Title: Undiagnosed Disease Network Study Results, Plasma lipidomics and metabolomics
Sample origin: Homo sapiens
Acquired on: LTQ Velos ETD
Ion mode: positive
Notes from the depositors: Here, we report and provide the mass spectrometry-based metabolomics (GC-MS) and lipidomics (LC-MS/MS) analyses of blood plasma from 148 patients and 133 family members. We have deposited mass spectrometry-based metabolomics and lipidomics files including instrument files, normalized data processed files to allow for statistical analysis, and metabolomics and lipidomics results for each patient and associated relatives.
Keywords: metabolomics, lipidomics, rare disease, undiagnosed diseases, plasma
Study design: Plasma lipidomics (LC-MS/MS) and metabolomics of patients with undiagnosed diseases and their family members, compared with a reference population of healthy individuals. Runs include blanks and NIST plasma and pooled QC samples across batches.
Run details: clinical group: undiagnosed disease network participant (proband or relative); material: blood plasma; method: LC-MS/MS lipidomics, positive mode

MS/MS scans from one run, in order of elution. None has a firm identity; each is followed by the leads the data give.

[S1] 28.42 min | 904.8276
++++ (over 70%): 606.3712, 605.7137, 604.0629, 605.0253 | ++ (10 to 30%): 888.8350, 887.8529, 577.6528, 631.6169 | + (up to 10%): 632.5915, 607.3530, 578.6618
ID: Tentative composition C57H110NO6+. Some main peaks are unassigned, so the spectrum may be mixed.

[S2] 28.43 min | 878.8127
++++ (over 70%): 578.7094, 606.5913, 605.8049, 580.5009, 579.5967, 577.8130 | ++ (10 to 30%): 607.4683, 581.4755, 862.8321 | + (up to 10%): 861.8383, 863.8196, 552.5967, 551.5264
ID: Tentative composition C55H108NO6+.

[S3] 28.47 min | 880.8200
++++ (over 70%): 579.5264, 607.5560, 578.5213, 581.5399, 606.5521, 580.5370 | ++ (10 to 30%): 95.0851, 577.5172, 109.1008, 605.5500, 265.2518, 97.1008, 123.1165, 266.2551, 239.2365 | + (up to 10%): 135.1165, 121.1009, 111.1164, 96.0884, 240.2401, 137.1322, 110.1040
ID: Composition C55H108NO6+; not identified further. What was isolated is the M+2 isotope of that ion.

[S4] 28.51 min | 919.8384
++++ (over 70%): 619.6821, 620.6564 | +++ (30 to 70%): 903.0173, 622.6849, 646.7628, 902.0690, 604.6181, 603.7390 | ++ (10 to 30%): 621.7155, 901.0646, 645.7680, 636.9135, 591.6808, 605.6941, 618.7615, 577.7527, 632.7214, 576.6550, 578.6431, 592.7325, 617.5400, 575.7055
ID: Tentative composition C57H111N2O6+. Another ion of the same compound would help confirm this.

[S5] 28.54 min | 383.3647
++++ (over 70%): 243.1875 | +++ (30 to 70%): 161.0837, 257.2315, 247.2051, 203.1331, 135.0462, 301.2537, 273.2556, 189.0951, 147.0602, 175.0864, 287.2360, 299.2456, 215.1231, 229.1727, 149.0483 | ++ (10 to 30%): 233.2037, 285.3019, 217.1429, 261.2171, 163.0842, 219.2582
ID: Composition C28H47+; not identified further. This scan alone may not settle the call. Some main peaks are unassigned, so the spectrum may be mixed.

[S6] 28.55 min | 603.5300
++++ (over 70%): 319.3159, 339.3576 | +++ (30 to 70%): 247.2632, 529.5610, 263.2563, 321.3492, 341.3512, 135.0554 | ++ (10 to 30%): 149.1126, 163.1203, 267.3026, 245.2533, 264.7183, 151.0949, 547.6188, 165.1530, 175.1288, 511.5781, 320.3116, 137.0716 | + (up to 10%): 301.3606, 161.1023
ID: Composition C39H71O4+; not identified further. This scan alone may not settle the call.

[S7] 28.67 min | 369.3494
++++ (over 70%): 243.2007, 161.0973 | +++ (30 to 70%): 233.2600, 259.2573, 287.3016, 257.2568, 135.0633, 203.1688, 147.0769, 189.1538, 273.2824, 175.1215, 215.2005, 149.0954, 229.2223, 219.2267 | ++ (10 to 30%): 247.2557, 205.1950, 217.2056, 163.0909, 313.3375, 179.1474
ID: Composition C27H45+; not identified further. This scan alone may not settle the call. Some main peaks are unassigned, so the spectrum may be mixed.

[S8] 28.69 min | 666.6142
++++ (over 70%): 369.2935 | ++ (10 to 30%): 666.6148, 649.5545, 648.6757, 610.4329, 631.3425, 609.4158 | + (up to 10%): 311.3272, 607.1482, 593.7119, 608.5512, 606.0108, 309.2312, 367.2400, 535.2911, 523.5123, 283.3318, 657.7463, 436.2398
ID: Tentative composition C45H80NO2+. This scan alone may not settle the call. Some main peaks are unassigned, so the spectrum may be mixed.

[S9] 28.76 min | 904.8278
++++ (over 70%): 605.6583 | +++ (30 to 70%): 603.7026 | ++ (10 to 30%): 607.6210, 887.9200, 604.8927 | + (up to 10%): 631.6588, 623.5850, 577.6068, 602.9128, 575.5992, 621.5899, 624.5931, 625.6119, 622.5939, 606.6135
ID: Tentative composition C57H110NO6+. This scan alone may not settle the call.

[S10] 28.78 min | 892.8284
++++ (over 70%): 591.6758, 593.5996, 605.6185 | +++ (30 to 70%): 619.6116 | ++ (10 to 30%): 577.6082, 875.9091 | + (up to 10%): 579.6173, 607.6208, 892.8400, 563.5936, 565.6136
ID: Composition C56H110NO6+; not identified further. This scan alone may not settle the call.

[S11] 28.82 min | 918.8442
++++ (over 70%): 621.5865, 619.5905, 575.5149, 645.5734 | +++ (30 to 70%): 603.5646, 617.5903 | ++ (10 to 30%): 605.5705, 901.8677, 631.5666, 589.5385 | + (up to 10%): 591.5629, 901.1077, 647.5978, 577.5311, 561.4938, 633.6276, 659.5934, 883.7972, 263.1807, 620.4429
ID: Composition C58H112NO6+; not identified further.

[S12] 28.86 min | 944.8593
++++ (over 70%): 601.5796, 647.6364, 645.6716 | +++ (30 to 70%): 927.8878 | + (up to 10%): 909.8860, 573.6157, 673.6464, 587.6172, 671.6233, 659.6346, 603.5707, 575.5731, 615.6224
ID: Tentative composition C60H114NO6+.

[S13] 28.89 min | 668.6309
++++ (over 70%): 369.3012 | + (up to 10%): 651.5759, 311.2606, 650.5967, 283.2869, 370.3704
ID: Composition C45H82NO2+; not identified further. This scan alone may not settle the call.
Assigned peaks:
  m/z 369.3012 C25H39NO+•

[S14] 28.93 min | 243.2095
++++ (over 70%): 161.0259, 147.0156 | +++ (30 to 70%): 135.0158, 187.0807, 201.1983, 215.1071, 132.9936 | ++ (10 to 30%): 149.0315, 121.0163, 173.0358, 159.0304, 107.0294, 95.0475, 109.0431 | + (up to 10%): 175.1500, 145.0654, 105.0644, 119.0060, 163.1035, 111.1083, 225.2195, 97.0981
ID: Composition C18H27+; not identified further. This scan alone may not settle the call. Some main peaks are unassigned, so the spectrum may be mixed.

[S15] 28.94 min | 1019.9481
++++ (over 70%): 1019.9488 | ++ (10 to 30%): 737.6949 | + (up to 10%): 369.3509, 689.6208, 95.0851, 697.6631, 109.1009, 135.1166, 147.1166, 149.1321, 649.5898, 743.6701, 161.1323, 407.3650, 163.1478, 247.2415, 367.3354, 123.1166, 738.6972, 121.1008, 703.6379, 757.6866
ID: C72H123O2+; most likely C72H122O2 as [M+H]+. No structure assigned. This scan alone may not settle the call.
Assigned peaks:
  m/z 1019.9488 precursor
  m/z 743.6701 C52H87O2+
  m/z 737.6949 C54H89+
  m/z 703.6379 C49H83O2+
  m/z 697.6631 C51H85+
  m/z 689.6208 C48H81O2+
  m/z 649.5898 C45H77O2+
  m/z 407.3650 C30H47+
  m/z 369.3509 C27H45+
  m/z 367.3354 C27H43+
  m/z 247.2415 C18H31+
  m/z 163.1478 C12H19+
  m/z 161.1323 C12H17+
  m/z 149.1321 C11H17+
  m/z 147.1166 C11H15+
  m/z 135.1166 C10H15+
  m/z 123.1166 C9H15+
  m/z 121.1008 C9H13+
  m/z 109.1009 C8H13+
  m/z 95.0851 C7H11+
Candidates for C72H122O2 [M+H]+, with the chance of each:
  CC(C)CCCC(C)C1CCC2C3CC=C4CC(CCCCCCCCC=CCCCCCCCC(=O)OC5CCC6(C)C(=CCC7C6CCC6(C)C(C(C)CCCC(C)C)CCC76)C5)CCC4(C)C3CCC12C: 25%
  none of these: 75%

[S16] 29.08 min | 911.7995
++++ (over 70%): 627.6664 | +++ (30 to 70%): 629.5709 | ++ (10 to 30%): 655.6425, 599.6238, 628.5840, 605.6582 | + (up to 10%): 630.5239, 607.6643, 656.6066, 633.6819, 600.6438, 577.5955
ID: Composition C57H108NaO6+; not identified further. This scan alone may not settle the call.

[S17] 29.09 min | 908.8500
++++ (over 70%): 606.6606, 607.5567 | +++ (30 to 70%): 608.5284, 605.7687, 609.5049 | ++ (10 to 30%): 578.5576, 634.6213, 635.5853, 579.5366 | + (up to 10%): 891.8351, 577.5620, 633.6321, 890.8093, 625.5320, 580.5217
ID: Composition C57H112NO6+; not identified further. What was isolated is the M+2 isotope of that ion.

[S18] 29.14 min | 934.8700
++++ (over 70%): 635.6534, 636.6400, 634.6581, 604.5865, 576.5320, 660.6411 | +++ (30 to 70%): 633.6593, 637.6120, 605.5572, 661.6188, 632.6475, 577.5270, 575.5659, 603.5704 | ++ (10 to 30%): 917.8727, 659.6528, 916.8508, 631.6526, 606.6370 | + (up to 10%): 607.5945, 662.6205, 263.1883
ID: Tentative composition C59H114NO6+. What was isolated is the M+2 isotope of that ion.

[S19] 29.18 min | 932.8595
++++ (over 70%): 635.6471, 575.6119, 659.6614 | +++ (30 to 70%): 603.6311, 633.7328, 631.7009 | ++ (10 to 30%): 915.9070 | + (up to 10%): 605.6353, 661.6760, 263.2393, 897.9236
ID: Tentative composition C59H114NO6+.

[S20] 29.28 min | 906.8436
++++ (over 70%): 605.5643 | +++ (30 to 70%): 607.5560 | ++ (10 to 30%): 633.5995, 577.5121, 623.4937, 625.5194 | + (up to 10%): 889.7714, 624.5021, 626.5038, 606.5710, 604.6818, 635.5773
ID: Tentative composition C57H112NO6+. This scan alone may not settle the call.

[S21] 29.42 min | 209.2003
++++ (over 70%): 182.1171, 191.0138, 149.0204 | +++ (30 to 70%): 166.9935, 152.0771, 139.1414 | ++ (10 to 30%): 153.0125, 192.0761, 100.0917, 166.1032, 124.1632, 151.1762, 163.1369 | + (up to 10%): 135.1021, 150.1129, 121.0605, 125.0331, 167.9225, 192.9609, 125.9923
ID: Composition C13H25N2+; not identified further. This scan alone may not settle the call. Some main peaks are unassigned, so the spectrum may be mixed.

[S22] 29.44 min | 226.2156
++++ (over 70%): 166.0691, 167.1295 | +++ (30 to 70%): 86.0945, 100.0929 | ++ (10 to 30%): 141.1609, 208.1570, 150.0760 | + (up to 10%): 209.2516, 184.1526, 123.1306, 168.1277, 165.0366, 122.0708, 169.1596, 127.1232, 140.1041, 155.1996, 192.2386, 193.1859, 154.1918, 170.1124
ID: Not annotated.
